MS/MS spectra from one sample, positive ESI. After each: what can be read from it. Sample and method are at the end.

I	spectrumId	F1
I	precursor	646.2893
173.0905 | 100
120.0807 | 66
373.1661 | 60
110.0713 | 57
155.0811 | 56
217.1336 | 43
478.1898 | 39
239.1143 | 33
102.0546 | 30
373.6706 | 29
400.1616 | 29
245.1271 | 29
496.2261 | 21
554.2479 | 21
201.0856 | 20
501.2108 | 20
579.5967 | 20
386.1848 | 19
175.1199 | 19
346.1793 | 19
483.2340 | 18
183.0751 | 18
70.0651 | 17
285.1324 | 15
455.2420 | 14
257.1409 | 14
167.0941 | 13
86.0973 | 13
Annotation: Low-mass fragments fit 110.0713 C5H8N3+, 102.0546 C4H8NO2+, 70.0651 C4H8N+. Often a marker: 110.0713 (histidine immonium), 70.0651 (proline immonium); isomers are possible. Formula: undetermined. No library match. Observed at 4.0 min.

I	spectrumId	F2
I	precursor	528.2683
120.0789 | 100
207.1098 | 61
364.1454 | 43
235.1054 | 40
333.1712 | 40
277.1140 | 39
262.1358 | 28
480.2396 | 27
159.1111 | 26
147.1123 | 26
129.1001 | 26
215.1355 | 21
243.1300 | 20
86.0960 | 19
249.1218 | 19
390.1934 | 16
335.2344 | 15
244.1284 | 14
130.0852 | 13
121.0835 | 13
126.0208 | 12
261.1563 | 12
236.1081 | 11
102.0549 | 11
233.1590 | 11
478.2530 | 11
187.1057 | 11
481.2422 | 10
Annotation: Low-mass fragments fit 147.1123 C6H15N2O2+, 102.0549 C4H8NO2+, 86.0960 C5H12N+. Often a marker: 86.0960 (leucine or isoleucine immonium); isomers are possible. Formula: undetermined. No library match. Observed at 3.8 min.

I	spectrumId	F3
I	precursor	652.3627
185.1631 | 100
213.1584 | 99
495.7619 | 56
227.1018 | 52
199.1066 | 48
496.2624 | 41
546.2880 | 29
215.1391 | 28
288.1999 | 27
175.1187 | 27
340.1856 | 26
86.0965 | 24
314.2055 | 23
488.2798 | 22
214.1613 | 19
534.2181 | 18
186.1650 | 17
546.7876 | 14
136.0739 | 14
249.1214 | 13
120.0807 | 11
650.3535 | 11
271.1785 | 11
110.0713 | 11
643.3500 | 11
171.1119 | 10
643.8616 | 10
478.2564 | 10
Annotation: Low-mass fragments fit 110.0713 C5H8N3+, 86.0965 C5H12N+. Often a marker: 86.0965 (leucine or isoleucine immonium); isomers are possible. Formula: undetermined. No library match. Observed at 3.8 min.

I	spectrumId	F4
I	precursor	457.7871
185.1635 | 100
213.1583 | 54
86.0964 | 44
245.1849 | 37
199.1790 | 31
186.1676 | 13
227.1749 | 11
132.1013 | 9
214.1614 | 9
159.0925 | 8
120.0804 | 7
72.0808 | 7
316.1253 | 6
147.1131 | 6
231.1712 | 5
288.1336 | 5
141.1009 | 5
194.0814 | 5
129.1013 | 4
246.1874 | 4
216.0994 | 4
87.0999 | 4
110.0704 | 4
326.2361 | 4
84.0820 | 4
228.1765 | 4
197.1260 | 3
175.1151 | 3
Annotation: Low-mass fragments fit 147.1131 C6H15N2O2+, 86.0964 C5H12N+, 72.0808 C4H10N+. Often a marker: 86.0964 (leucine or isoleucine immonium); isomers are possible. Formula: undetermined. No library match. Observed at 3.9 min.

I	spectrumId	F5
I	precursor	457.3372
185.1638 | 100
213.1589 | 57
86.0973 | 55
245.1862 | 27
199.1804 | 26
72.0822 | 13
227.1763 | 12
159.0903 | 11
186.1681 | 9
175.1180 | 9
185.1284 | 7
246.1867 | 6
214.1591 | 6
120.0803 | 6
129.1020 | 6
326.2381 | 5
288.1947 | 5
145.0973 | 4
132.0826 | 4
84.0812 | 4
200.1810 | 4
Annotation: Low-mass fragments fit 129.1020 C6H13N2O+. Formula: undetermined. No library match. Observed at 3.9 min.

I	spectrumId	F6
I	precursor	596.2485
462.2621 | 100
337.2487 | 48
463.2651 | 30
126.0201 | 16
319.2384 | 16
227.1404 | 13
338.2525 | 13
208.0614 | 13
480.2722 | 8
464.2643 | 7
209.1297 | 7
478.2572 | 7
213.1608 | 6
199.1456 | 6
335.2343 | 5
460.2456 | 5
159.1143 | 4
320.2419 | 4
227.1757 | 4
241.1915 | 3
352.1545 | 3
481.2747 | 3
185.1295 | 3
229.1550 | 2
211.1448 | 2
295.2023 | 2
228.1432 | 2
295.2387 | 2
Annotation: Ion formula probably C26H44NO10S2+. The selected precursor is its M+2 isotope peak. Observed at 3.8 min.

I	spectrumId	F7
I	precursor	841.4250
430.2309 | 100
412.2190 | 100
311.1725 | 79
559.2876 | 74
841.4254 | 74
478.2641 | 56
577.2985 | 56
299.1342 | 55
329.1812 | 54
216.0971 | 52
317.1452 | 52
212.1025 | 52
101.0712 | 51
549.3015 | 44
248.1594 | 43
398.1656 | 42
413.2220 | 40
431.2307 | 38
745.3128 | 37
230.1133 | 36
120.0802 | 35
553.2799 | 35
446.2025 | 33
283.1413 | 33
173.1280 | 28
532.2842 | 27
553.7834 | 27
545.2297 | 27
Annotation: Low-mass fragments fit 101.0712 C4H9N2O+. Formula: undetermined. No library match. Observed at 3.7 min.

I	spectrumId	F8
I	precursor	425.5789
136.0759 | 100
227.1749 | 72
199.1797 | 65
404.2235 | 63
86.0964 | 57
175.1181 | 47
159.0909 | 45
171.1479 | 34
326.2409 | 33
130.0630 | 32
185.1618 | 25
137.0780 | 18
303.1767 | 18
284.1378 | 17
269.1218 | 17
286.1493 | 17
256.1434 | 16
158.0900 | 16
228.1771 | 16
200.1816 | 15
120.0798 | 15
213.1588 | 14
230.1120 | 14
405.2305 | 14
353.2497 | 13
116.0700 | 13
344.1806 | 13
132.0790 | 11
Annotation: Low-mass fragments fit 136.0759 C8H10NO+, 116.0700 C5H10NO2+, 86.0964 C5H12N+. Often a marker: 136.0759 (tyrosine immonium), 86.0964 (leucine or isoleucine immonium); isomers are possible. Formula: undetermined. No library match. Observed at 3.9 min.

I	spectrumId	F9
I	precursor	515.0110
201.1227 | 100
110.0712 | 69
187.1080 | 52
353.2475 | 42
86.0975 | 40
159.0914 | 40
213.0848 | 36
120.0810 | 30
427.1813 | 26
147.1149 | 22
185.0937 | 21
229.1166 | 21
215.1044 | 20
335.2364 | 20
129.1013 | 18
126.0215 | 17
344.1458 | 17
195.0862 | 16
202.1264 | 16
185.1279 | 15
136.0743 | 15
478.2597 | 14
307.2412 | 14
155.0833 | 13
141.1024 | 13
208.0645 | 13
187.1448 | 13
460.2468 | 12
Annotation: Low-mass fragments fit 159.0914 C10H11N2+, 141.1024 C7H13N2O+, 110.0712 C5H8N3+. Often a marker: 159.0914 (tryptophan immonium), 110.0712 (histidine immonium); isomers are possible. Formula: undetermined. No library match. Observed at 3.7 min.

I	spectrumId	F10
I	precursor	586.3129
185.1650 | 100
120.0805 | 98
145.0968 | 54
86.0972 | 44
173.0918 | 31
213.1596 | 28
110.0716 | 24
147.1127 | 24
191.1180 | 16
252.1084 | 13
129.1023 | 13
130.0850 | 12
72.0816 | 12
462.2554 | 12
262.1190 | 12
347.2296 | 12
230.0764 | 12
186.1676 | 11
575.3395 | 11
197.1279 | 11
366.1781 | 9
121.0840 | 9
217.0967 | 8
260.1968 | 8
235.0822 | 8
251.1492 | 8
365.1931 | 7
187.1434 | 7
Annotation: Low-mass fragments fit 173.0918 C7H13N2O3+, 147.1127 C6H15N2O2+, 145.0968 C6H13N2O2+. Ranked ion formulas (unconfirmed): C31H44N3O8+ (score 0.15, explains 75%). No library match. Observed at 3.7 min.

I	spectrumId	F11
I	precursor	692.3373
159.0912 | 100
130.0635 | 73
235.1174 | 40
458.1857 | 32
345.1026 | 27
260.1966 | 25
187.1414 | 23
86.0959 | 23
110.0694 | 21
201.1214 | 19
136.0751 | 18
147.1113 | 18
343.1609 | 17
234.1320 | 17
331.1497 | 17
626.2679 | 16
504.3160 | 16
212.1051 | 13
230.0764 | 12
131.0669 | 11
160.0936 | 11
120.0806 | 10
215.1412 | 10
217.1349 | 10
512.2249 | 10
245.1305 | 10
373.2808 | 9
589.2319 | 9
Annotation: Low-mass fragments fit 159.0912 C10H11N2+, 86.0959 C5H12N+. Often a marker: 159.0912 (tryptophan immonium), 86.0959 (leucine or isoleucine immonium); isomers are possible. Formula: undetermined. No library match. Observed at 3.9 min.

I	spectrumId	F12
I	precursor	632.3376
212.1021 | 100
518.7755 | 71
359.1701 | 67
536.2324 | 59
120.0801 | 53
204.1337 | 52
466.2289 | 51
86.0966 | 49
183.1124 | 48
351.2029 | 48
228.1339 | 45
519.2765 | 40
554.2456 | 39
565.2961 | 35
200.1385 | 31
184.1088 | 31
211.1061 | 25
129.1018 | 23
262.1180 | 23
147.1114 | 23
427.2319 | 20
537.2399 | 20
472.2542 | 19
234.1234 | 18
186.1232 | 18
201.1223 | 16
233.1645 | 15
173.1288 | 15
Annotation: Low-mass fragments fit 173.1288 C8H17N2O2+, 86.0966 C5H12N+. Often a marker: 86.0966 (leucine or isoleucine immonium); isomers are possible. Formula: undetermined. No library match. Observed at 3.9 min.

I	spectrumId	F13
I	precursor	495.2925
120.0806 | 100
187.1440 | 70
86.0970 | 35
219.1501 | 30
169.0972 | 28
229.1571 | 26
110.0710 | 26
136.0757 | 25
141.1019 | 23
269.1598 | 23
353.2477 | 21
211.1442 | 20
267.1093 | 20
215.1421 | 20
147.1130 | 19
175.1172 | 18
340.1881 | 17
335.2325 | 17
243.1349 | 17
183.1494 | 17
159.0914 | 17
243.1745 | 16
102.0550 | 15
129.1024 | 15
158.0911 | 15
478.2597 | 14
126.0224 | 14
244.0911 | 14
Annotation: Low-mass fragments fit 169.0972 C8H13N2O2+, 110.0710 C5H8N3+, 86.0970 C5H12N+. Often a marker: 110.0710 (histidine immonium), 86.0970 (leucine or isoleucine immonium); isomers are possible. Formula: undetermined. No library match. Observed at 3.7 min.

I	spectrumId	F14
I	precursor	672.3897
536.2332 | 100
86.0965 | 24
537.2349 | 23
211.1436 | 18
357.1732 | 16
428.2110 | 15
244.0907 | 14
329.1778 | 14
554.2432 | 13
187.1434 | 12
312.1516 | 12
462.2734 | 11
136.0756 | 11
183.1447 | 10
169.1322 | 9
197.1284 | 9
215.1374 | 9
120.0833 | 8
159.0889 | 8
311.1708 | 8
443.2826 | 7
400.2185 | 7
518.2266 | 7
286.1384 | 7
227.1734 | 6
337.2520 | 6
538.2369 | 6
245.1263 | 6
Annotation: Low-mass fragments fit 136.0756 C8H10NO+, 86.0965 C5H12N+. Often a marker: 86.0965 (leucine or isoleucine immonium); isomers are possible. Formula: undetermined. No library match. Observed at 3.9 min.

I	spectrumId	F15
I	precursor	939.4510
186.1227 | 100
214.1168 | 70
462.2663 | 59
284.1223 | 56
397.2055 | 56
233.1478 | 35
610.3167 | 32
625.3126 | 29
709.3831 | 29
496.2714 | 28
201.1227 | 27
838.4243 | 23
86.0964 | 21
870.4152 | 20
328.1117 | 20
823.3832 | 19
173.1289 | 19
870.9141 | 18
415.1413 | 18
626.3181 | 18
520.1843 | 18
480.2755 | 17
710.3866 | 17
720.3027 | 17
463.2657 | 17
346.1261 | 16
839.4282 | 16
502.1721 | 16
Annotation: Low-mass fragments fit 173.1289 C8H17N2O2+, 86.0964 C5H12N+. Often a marker: 86.0964 (leucine or isoleucine immonium); isomers are possible. Formula: undetermined. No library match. Observed at 3.9 min.

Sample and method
Species: Mus musculus
MS platform: impact
Method: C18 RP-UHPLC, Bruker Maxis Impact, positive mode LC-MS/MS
